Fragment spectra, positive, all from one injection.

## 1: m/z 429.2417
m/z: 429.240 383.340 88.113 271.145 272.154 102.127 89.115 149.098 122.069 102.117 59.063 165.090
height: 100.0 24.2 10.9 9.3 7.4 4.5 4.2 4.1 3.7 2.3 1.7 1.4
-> Likely siloxane background ion. This scan alone may not settle the call. tR 310 s.

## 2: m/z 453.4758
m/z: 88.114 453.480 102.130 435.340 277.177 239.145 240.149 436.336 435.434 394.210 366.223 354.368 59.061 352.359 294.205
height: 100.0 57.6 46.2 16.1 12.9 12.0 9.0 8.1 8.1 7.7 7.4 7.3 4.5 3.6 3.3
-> Best ion formula, uncertain: C29H61N2O+. This scan alone may not settle the call. tR 307 s.

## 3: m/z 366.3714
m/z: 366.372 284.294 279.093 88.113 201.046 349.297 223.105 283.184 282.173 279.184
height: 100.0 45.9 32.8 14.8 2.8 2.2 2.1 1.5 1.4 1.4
assignment: [precursor] [C18H38NO+ (C6H10 lost)] - [C5H14N+] - - - - - -
-> [M+H]+ of C24H47NO; a weak lead is N-cyclohexyloctadecanamide, CCCCCCCCCCCCCCCCCC(=O)NC1CCCCC1 or something close to it. tR 307 s.
Structure candidates for C24H47NO [M+H]+, most likely first: N-cyclohexyloctadecanamide, CCCCCCCCCCCCCCCCCC(=O)NC1CCCCC1 51%; amylamine-C19:1, CCCCCCCCC=CCCCCCCCCC(=O)NCCCCC 5%; other 44%

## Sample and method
Organism or sample type: Mus musculus
Health: diabetic
Material: retina
Genotype: db/db
Enos background: +/+
Data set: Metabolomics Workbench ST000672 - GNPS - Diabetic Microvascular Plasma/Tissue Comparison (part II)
